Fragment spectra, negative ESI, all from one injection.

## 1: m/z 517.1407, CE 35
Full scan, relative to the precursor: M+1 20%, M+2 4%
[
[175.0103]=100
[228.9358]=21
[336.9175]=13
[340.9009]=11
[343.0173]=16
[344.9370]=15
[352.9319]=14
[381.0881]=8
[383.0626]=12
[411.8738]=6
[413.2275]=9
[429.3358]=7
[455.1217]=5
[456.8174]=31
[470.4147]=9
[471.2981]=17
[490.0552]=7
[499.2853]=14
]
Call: Tentative composition C18H29O17-. Much of the strong signal is not assigned to this ion. It comes off at 1064 s.

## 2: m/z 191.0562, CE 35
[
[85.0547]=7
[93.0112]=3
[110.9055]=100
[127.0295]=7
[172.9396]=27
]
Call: Tentative composition C7H11O6-. A better scan would help confirm this. Much of the strong signal is not assigned to this ion. The spectrum may be mixed. It comes off at 1017 s.

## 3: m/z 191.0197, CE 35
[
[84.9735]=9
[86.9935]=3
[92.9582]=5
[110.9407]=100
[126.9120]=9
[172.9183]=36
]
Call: Tentative composition C6H7O7-. A better scan would help confirm this. Much of the strong signal is not assigned to this ion. The spectrum may be mixed. It comes off at 1035 s.

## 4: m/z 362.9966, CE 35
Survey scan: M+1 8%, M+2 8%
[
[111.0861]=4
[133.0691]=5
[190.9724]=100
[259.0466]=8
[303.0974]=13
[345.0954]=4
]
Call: Likely inorganic or metal-containing ion. A better scan would help confirm this. It comes off at 1018 s.

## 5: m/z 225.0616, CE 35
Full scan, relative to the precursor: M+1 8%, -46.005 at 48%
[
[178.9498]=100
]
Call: Tentative composition C7H13O8-. Much of the strong signal is not assigned to this ion. It comes off at 994 s.

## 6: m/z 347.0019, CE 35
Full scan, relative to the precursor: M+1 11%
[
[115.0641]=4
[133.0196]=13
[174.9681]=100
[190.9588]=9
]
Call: Likely inorganic or metal-containing ion. A better scan would help confirm this. It comes off at 1085 s.

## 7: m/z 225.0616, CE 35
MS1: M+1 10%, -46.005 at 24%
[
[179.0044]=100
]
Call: The ion is C7H13O8-. A better scan would help confirm this. Much of the strong signal is not assigned to this ion. It comes off at 1056 s.

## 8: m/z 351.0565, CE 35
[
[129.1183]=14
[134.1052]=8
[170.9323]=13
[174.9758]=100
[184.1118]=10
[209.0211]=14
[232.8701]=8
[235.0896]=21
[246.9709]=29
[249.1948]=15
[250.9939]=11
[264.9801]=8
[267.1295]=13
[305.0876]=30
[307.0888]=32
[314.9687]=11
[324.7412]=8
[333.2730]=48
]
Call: Tentative composition C12H15O12-. Another ion of the same compound would help confirm this. Much of the strong signal is not assigned to this ion. It comes off at 1099 s.

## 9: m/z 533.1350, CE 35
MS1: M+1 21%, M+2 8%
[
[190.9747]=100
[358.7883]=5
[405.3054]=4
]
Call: Ranked ion formulas (unconfirmed): C22H31O11P2- (52% of fragment height). The first would be C22H32O11P2 as [M-H]-. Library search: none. It comes off at 1039 s.

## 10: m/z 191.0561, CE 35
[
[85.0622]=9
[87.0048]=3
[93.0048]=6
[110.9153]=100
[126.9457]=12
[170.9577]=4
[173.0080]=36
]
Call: Tentative composition C7H11O6-. A better scan would help confirm this. Much of the strong signal is not assigned to this ion. The spectrum may be mixed. It comes off at 1043 s.

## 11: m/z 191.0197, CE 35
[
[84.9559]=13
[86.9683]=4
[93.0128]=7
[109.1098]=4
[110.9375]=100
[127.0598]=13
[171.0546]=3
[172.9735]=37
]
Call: Tentative composition C6H7O7-. A better scan would help confirm this. Much of the strong signal is not assigned to this ion. The spectrum may be mixed. It comes off at 1068 s.

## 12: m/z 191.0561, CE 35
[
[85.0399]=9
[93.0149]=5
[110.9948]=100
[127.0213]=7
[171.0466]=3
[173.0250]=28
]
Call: Tentative composition C7H11O6-. A better scan would help confirm this. The spectrum may be mixed. It comes off at 1105 s.

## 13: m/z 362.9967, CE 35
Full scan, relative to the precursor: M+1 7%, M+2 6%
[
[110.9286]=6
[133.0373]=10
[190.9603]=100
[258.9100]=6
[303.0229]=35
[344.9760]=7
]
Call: Likely inorganic or metal-containing ion. It comes off at 1043 s.

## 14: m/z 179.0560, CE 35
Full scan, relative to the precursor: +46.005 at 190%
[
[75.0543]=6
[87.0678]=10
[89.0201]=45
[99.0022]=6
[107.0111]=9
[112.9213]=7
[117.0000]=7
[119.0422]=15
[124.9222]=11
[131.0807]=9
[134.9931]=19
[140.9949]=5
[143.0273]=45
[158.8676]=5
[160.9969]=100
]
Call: Tentative composition C6H11O6-. Much of the strong signal is not assigned to this ion. It comes off at 1074 s.

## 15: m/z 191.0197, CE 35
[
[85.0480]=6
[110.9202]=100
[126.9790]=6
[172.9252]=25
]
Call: Tentative composition C6H7O7-. Much of the strong signal is not assigned to this ion. The spectrum may be mixed. It comes off at 1008 s.

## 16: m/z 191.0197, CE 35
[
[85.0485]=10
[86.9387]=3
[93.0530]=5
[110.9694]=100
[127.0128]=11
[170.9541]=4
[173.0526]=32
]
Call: Tentative composition C6H7O7-. A better scan would help confirm this. Much of the strong signal is not assigned to this ion. The spectrum may be mixed. It comes off at 1094 s.

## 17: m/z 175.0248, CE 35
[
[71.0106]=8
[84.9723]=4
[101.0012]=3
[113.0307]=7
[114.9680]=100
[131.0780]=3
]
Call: Tentative composition C6H7O6-. Much of the strong signal is not assigned to this ion. It comes off at 1065 s.

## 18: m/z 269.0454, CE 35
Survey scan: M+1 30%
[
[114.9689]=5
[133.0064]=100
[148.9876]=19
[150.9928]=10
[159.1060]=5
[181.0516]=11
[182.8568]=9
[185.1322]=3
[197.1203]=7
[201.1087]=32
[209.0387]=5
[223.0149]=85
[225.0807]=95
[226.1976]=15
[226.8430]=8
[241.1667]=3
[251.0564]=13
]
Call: Tentative composition C15H9O5-. A better scan would help confirm this. Much of the strong signal is not assigned to this ion. It comes off at 1019 s.

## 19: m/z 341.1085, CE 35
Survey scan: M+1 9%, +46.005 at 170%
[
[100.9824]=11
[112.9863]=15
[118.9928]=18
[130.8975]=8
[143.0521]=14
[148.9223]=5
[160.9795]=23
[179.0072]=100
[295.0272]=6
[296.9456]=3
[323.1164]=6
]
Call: Tentative composition C12H21O11-. A better scan would help confirm this. Much of the strong signal is not assigned to this ion. It comes off at 1011 s.

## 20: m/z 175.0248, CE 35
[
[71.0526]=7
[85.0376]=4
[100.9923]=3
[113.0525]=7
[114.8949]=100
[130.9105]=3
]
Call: Tentative composition C6H7O6-. A better scan would help confirm this. Much of the strong signal is not assigned to this ion. The spectrum may be mixed. It comes off at 1093 s.

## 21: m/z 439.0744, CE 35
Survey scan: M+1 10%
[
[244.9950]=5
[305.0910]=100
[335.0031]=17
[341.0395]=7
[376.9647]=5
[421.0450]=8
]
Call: Ranked ion formulas (unconfirmed): C16H15N4O11- (68% of fragment height). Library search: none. It comes off at 1006 s.

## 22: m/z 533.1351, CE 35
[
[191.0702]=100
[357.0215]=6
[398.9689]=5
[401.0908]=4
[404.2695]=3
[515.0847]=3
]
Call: Ranked ion formulas (unconfirmed): C23H25N4O9S- (66% of fragment height). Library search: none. The spectrum may be mixed. It comes off at 1091 s.

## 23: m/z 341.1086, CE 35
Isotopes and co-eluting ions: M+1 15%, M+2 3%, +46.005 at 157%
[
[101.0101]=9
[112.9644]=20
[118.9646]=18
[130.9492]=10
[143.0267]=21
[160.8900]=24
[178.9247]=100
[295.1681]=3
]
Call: Tentative composition C12H21O11-. A better scan would help confirm this. Much of the strong signal is not assigned to this ion. It comes off at 1040 s.

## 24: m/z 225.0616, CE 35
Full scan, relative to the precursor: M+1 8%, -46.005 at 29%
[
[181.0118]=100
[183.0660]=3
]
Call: Tentative composition C7H13O8-. A better scan would help confirm this. Much of the strong signal is not assigned to this ion. It comes off at 1077 s.

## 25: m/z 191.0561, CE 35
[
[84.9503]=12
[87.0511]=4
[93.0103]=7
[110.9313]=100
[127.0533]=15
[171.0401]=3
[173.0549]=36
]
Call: Tentative composition C7H11O6-. A better scan would help confirm this. Much of the strong signal is not assigned to this ion. The spectrum may be mixed. It comes off at 1070 s.

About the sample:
Listed for the study as a whole: Petroselinum crispum, blank sample
Mass spectrometer: LTQ-FT (Thermo Fisher Scientific)
Sample metadata: tissue: shoot; treatment: greenhouse grown; organism: Petroselinum crispum; cultivar: Paramount
Dataset: LC-MS analysis of parsley
